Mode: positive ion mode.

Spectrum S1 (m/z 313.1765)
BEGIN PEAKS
* 84.0814:24 (C5H10N+)
* 86.0971:11 (C5H12N+)
* 154.0864:17 (C8H12NO2+)
* 170.1178:19 (C9H16NO2+)
* 198.1127:8 (C10H16NO3+)
* 208.1334:11 (C12H18NO2+)
* 216.1233:100 (C10H18NO4+)
* 254.1388:11 (C13H20NO4+)
* 267.2062:10
* 313.1763:90 (C15H25N2O5+ precursor)
END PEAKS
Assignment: Ion formula probably C15H25N2O5+. This ion alone may not settle the call. It comes off at 3.2 min.

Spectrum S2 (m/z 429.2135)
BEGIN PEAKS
* 84.0815:38 (C5H10N+)
* 86.0971:17 (C5H12N+)
* 153.0661:12 (C7H9N2O2+)
* 191.1181:45 (C11H15N2O+)
* 219.1131:36 (C12H15N2O2+)
* 236.1396:34 (C12H18N3O2+)
* 264.1344:14 (C13H18N3O3+)
* 328.1294:19 (C17H18N3O4+)
* 412.1871:36 (C22H26N3O5+)
* 429.2132:100 (C22H29N4O5+ precursor)
END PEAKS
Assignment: Ion formula probably C22H29N4O5+. It comes off at 3.0 min.

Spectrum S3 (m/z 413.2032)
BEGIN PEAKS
* 86.0607:19 (C4H8NO+)
* 86.0971:28 (C5H12N+)
* 132.0657:100 (C5H10NO3+)
END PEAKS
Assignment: Ion C18H29N4O7+, likely [M+H]+ of C18H28N4O7; structure open. It comes off at 2.8 min.

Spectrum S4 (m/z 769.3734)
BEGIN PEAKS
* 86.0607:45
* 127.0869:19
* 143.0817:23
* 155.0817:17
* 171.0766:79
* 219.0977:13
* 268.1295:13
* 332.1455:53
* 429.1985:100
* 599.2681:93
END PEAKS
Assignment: Fragments with one fitting formula: 171.0766 C7H11N2O3+, 155.0817 C7H11N2O2+, 143.0817 C6H11N2O2+, 127.0869 C6H11N2O+, 86.0607 C4H8NO+. Formula: undetermined. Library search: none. It comes off at 2.8 min.

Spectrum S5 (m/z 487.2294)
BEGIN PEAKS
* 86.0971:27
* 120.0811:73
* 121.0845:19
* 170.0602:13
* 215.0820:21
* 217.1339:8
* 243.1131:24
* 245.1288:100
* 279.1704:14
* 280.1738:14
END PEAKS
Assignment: Fragments with one fitting formula: 120.0811 C8H10N+, 86.0971 C5H12N+. Commonly read as 120.0811 (phenylalanine immonium), 86.0971 (leucine or isoleucine immonium), though other structures fit. Formula: undetermined. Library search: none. It comes off at 3.5 min.

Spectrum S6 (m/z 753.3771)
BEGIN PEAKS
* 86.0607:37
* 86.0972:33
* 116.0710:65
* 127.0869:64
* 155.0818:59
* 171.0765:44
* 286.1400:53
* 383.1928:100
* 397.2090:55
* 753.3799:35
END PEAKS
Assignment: Fragments with one fitting formula: 171.0765 C7H11N2O3+, 155.0818 C7H11N2O2+, 127.0869 C6H11N2O+, 116.0710 C5H10NO2+, 86.0972 C5H12N+, 86.0607 C4H8NO+. Commonly read as 86.0972 (leucine or isoleucine immonium), though other structures fit. Formula candidates: C32H57N4O16+ (96% of fragment height). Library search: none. It comes off at 2.8 min.

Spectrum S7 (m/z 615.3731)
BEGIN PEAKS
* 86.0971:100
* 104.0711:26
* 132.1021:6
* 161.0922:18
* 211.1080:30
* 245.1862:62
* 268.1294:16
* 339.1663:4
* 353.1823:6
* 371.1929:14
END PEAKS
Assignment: Fragments with one fitting formula: 161.0922 C6H13N2O3+, 132.1021 C6H14NO2+, 104.0711 C4H10NO2+, 86.0971 C5H12N+. Commonly read as 86.0971 (leucine or isoleucine immonium), though other structures fit. Formula candidates: C28H51N6O9+ (100% of fragment height). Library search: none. It comes off at 3.3 min.

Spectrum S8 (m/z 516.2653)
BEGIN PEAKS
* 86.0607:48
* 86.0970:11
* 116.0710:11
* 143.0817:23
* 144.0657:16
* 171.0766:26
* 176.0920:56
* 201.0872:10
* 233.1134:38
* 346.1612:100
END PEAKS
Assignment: Fragments with one fitting formula: 171.0766 C7H11N2O3+, 144.0657 C6H10NO3+, 143.0817 C6H11N2O2+, 116.0710 C5H10NO2+, 86.0970 C5H12N+, 86.0607 C4H8NO+. Formula: undetermined. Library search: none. It comes off at 2.8 min.

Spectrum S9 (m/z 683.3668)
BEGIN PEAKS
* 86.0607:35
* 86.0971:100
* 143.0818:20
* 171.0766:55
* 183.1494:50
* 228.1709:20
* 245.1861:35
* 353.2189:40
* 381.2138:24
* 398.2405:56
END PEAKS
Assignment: Fragments with one fitting formula: 171.0766 C7H11N2O3+, 143.0818 C6H11N2O2+, 86.0971 C5H12N+, 86.0607 C4H8NO+. Commonly read as 86.0971 (leucine or isoleucine immonium), though other structures fit. Formula: undetermined. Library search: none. It comes off at 3.3 min.

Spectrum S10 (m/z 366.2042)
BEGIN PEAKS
* 84.0814:6 (C5H10N+)
* 86.0970:7 (C5H12N+)
* 87.0559:11 (C3H7N2O+)
* 120.0810:44 (C8H10N+)
* 144.0809:6 (C10H10N+)
* 162.0914:13 (C10H12NO+)
* 173.1286:27 (C8H17N2O2+)
* 201.1235:6 (C9H17N2O3+)
* 207.1129:100 (C11H15N2O2+)
* 235.1077:13 (C12H15N2O3+)
END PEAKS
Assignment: Ion C18H28N3O5+, likely [M+H]+ of C18H27N3O5; structure open. It comes off at 3.2 min.
Possible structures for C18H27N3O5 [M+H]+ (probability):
- Ser-Phe-Leu, CC(C)CC(NC(=O)C(Cc1ccccc1)NC(=O)C(N)CO)C(=O)O, p=0.20
- Ser-Phe-Ile, CCC(C)C(NC(=O)C(Cc1ccccc1)NC(=O)C(N)CO)C(=O)O, p=0.14
- none of these, p=0.66

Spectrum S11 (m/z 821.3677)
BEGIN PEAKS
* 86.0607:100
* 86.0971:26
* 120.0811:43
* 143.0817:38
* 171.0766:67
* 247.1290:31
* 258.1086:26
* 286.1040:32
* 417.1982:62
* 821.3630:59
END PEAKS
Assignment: Fragments with one fitting formula: 171.0766 C7H11N2O3+, 143.0817 C6H11N2O2+, 120.0811 C8H10N+, 86.0971 C5H12N+, 86.0607 C4H8NO+. Commonly read as 120.0811 (phenylalanine immonium), 86.0971 (leucine or isoleucine immonium), though other structures fit. Formula: undetermined. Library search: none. It comes off at 3.0 min.

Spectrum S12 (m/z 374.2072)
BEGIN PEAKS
* 82.0658:27 (C5H8N+)
* 84.0814:78 (C5H10N+)
* 86.0971:56 (C5H12N+)
* 130.0865:17 (C6H12NO2+)
* 181.1337:52 (C10H17N2O+)
* 199.1807:21 (C11H23N2O+)
* 209.1287:64 (C11H17N2O2+)
* 277.1548:23 (C15H21N2O3+)
* 356.1964:18 (C20H26N3O3+)
* 374.2094:100 (C20H28N3O4+ precursor)
END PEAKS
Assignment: Ion C20H28N3O4+, likely [M+H]+ of C20H27N3O4; structure open. It comes off at 3.2 min.
Possible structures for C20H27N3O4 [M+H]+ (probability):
- C#CCCC(=O)NCCCCC(N)C(=O)NC(Cc1ccccc1)C(=O)O (in silico), p=0.15
- O=C(NC(Cc1ccccc1)C(=O)O)C1CCN(C(=O)C2CCCN2)CC1, p=0.03
- none of these, p=0.82

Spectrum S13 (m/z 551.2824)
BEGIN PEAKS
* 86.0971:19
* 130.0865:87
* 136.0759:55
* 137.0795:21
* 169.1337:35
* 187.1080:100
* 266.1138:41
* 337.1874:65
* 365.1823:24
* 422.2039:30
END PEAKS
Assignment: Fragments with one fitting formula: 136.0759 C8H10NO+, 130.0865 C6H12NO2+, 86.0971 C5H12N+. Commonly read as 136.0759 (tyrosine immonium), 86.0971 (leucine or isoleucine immonium), though other structures fit. Formula: undetermined. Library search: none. It comes off at 3.3 min.

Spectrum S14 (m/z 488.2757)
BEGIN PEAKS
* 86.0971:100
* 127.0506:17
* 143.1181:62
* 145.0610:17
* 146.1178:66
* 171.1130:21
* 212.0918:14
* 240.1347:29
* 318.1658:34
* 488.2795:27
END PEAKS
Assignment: Formula candidates: C26H38N3O6+ (94% of fragment height). If right, neutral C26H37N3O6, [M+H]+. Under C26H38N3O6+: main product ions: 318.1658 C13H24N3O6+, 240.1347 C11H18N3O3+, 212.0918 C10H14NO4+, 171.1130 C8H15N2O2+, 146.1178 C7H16NO2+, 145.0610 C5H9N2O3+, 143.1181 C7H15N2O+, 127.0506 C5H7N2O2+, 86.0971 C5H12N+. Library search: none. It comes off at 3.4 min.

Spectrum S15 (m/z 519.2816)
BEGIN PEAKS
* 84.0815:3
* 86.0970:4
* 120.0811:24 (C8H10N+)
* 136.0759:12 (C8H10NO+)
* 166.0865:61 (C9H12NO2+)
* 191.0818:6 (C10H11N2O2+)
* 219.1494:4
* 265.1549:100 (C14H21N2O3+)
* 309.1809:4
END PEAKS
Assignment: Ion formula probably C26H39N4O7+. It comes off at 3.1 min.

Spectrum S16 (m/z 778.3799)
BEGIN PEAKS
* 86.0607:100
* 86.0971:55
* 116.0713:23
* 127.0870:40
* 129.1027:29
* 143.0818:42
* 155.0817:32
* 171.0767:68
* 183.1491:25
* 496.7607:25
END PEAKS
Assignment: Fragments with one fitting formula: 171.0767 C7H11N2O3+, 155.0817 C7H11N2O2+, 143.0818 C6H11N2O2+, 129.1027 C6H13N2O+, 127.0870 C6H11N2O+, 116.0713 C5H10NO2+, 86.0971 C5H12N+, 86.0607 C4H8NO+. Commonly read as 86.0971 (leucine or isoleucine immonium), though other structures fit. Formula: undetermined. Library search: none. It comes off at 2.9 min.

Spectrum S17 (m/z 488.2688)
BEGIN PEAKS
* 84.0815:13 (C5H10N+)
* 86.0971:100 (C5H12N+)
* 102.0556:16 (C4H8NO2+)
* 143.1181:61 (C7H15N2O+)
* 146.1178:41 (C7H16NO2+)
* 171.1128:25 (C8H15N2O2+)
* 240.1346:21 (C11H18N3O3+)
* 245.1290:19 (C14H17N2O2+)
* 300.1560:17 (C13H22N3O5+)
* 318.1660:26 (C13H24N3O6+)
END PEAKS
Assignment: Ion C21H38N5O8+, likely [M+H]+ of C21H37N5O8; structure open. It comes off at 3.5 min.

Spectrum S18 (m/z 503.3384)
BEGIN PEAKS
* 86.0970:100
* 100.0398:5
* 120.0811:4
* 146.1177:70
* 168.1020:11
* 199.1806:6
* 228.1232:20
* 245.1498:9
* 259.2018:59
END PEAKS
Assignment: Fragments with one fitting formula: 146.1177 C7H16NO2+, 86.0970 C5H12N+. Commonly read as 86.0970 (leucine or isoleucine immonium), though other structures fit. Formula: undetermined. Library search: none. It comes off at 3.5 min.

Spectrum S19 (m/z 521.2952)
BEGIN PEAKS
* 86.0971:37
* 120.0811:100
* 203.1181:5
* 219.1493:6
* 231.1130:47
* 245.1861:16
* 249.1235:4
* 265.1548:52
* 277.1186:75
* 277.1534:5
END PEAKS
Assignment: Fragments with one fitting formula: 120.0811 C8H10N+, 86.0971 C5H12N+. Commonly read as 120.0811 (phenylalanine immonium), 86.0971 (leucine or isoleucine immonium), though other structures fit. Formula: undetermined. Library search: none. It comes off at 3.2 min.

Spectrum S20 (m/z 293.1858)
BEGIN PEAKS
* 86.0970:37 (C5H12N+)
* 120.0811:100 (C8H10N+)
* 146.1177:26 (C7H16NO2+)
* 180.0632:4
* 180.1020:27 (C10H14NO2+)
* 233.1649:4
* 247.1197:4
* 293.1854:8 (C16H25N2O3+ precursor)
END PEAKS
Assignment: [M+H]+ of C16H24N2O3; a weak lead is COC(=O)C(CC(C)C)NC(=O)C(N)Cc1ccccc1 or something close to it. It comes off at 3.5 min.
Possible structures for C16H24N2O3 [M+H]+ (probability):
- COC(=O)C(CC(C)C)NC(=O)C(N)Cc1ccccc1, p=0.38
- COC(=O)C(Cc1ccccc1)NC(=O)C(N)CC(C)C, p=0.07
- CCC(C)C(NC(=O)C(N)Cc1ccccc1)C(=O)OC (in silico), p=0.03
- none of these, p=0.52

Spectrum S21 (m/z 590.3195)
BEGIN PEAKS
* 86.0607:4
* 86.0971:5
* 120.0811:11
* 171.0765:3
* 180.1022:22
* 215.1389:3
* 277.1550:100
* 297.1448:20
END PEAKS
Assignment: Fragments with one fitting formula: 120.0811 C8H10N+, 86.0971 C5H12N+. Formula: undetermined. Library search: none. It comes off at 2.9 min.

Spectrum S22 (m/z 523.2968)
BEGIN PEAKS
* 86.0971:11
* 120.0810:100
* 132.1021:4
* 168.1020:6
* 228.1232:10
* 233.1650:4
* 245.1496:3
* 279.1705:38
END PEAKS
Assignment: Fragments with one fitting formula: 120.0810 C8H10N+, 86.0971 C5H12N+. Commonly read as 120.0810 (phenylalanine immonium), though other structures fit. Formula candidates: C22H43N4O10+ (100% of fragment height). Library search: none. It comes off at 3.6 min.

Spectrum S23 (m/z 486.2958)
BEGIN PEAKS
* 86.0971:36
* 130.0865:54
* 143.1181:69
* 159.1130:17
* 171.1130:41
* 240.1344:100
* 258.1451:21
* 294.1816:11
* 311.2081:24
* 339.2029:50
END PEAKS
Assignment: Fragments with one fitting formula: 159.1130 C7H15N2O2+, 143.1181 C7H15N2O+, 130.0865 C6H12NO2+, 86.0971 C5H12N+. Commonly read as 86.0971 (leucine or isoleucine immonium), though other structures fit. Formula: undetermined. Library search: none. It comes off at 3.1 min.

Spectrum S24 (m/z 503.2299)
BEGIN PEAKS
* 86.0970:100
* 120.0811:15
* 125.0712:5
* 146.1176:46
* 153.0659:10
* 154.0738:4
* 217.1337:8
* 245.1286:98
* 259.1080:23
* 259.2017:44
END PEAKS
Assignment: Fragments with one fitting formula: 125.0712 C6H9N2O+, 120.0811 C8H10N+, 86.0970 C5H12N+. Commonly read as 86.0970 (leucine or isoleucine immonium), though other structures fit. Formula candidates: C28H31N4O5+ (100% of fragment height). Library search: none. It comes off at 3.5 min.

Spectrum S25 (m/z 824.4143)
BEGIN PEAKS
* 86.0607:26 (C4H8NO+)
* 86.0971:14 (C5H12N+)
* 127.0869:100 (C6H11N2O+)
* 143.0817:11 (C6H11N2O2+)
* 155.0817:48 (C7H11N2O2+)
* 171.0766:32 (C7H11N2O3+)
* 183.1494:32 (C10H19N2O+)
* 268.1301:14
* 353.2194:9
* 824.4164:40 (C36H58N9O13+ precursor)
END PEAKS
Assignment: Ion C36H58N9O13+, likely [M+H]+ of C36H57N9O13; structure open. It comes off at 2.9 min.

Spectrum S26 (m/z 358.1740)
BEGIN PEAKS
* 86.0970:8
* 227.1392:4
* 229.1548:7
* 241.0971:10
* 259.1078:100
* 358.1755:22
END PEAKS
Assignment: Fragments with one fitting formula: 86.0970 C5H12N+. Formula candidates: C17H25N3NaO4+ (100% of fragment height). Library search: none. It comes off at 3.2 min.

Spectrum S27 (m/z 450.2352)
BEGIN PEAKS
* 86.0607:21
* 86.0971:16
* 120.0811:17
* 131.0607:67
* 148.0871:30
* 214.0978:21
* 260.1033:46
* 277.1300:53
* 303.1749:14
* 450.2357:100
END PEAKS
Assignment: Fragments with one fitting formula: 148.0871 C8H10N3+, 131.0607 C8H7N2+, 120.0811 C8H10N+, 86.0971 C5H12N+, 86.0607 C4H8NO+. Commonly read as 120.0811 (phenylalanine immonium), 86.0971 (leucine or isoleucine immonium), though other structures fit. Formula candidates: C21H32N5O6+ (100% of fragment height). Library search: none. It comes off at 3.3 min.

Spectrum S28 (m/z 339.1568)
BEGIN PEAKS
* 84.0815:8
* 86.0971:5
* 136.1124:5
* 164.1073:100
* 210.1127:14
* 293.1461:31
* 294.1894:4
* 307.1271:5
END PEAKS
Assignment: Fragments with one fitting formula: 164.1073 C10H14NO+, 84.0815 C5H10N+. Formula: undetermined. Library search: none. It comes off at 3.4 min.

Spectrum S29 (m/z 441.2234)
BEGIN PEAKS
* 86.0971:64 (C5H12N+)
* 120.0811:36 (C8H10N+)
* 128.1073:100 (C7H14NO+)
* 197.0923:43 (C9H13N2O3+)
* 229.1548:25 (C11H21N2O3+)
* 245.1287:26 (C14H17N2O2+)
* 279.1705:23 (C15H23N2O3+)
* 321.1812:43 (C17H25N2O4+)
* 357.1812:94 (C20H25N2O4+)
* 405.2025:28 (C21H29N2O6+)
END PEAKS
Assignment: Ion formula probably C21H33N2O8+. A better scan would help confirm this. It comes off at 3.5 min.

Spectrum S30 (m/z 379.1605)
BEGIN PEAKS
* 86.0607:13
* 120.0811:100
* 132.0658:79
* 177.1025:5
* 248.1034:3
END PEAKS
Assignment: Fragments with one fitting formula: 132.0658 C5H10NO3+, 120.0811 C8H10N+, 86.0607 C4H8NO+. Commonly read as 120.0811 (phenylalanine immonium), though other structures fit. Formula: undetermined. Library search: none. It comes off at 2.9 min.

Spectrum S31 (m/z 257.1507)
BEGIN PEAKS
* 84.0450:14 (C4H6NO+)
* 86.0970:34 (C5H12N+)
* 98.0606:100 (C5H8NO+)
* 116.0710:35 (C5H10NO2+)
* 126.0552:59 (C6H8NO2+)
* 129.0661:20 (C5H9N2O2+)
* 197.1287:56 (C10H17N2O2+)
* 211.1443:30 (C11H19N2O2+)
* 225.1234:26 (C11H17N2O3+)
* 257.1488:5 (C12H21N2O4+ precursor)
END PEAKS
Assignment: Ion C12H21N2O4+, likely [M+H]+ of C12H20N2O4; structure open. It comes off at 3.4 min.
Possible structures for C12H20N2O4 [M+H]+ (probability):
- CCC(C)C(NC(=O)CN1CCCC1=O)C(=O)O, p=0.16
- CCC(C)C(NC(=O)C1CCCN1C=O)C(=O)O (in silico), p=0.12
- none of these, p=0.72

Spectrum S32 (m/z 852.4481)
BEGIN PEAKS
* 86.0606:47 (C4H8NO+)
* 132.0657:26 (C5H10NO3+)
* 143.0816:33 (C6H11N2O2+)
* 171.0765:100 (C7H11N2O3+)
* 183.1493:78 (C10H19N2O+)
* 245.1133:61 (C10H17N2O5+)
* 353.2185:50
* 381.2133:23
* 438.2347:29
* 682.3411:57
END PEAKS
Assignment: Ion C38H62N9O13+, likely [M+H]+ of C38H61N9O13; structure open. It comes off at 2.9 min.

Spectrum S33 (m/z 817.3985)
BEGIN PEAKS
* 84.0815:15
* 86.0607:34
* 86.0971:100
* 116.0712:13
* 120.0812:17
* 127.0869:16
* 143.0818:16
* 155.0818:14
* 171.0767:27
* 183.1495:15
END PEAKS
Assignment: Fragments with one fitting formula: 171.0767 C7H11N2O3+, 155.0818 C7H11N2O2+, 143.0818 C6H11N2O2+, 127.0869 C6H11N2O+, 120.0812 C8H10N+, 116.0712 C5H10NO2+, 86.0971 C5H12N+, 86.0607 C4H8NO+, 84.0815 C5H10N+. Commonly read as 120.0812 (phenylalanine immonium), 86.0971 (leucine or isoleucine immonium), though other structures fit. Formula: undetermined. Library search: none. It comes off at 3.3 min.

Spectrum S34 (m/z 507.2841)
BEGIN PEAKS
* 84.0815:4
* 86.0970:5 (C5H12N+)
* 120.0811:22 (C8H10N+)
* 136.0759:8 (C8H10NO+)
* 166.0865:59 (C9H12NO2+)
* 219.1494:4
* 265.1549:100 (C14H21N2O3+)
END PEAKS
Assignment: Ion formula probably C25H39N4O7+. A better scan would help confirm this. It comes off at 3.1 min.

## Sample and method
Sample origin: Alteromonas
Mass spectrometer: Q Exactive
Preparation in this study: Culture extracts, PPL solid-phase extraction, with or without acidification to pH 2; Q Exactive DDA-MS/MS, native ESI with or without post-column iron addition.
Medium: iron-supplemented medium
Genotype: wild type
Extract: PPL SPE, acidified to pH 2
Dataset: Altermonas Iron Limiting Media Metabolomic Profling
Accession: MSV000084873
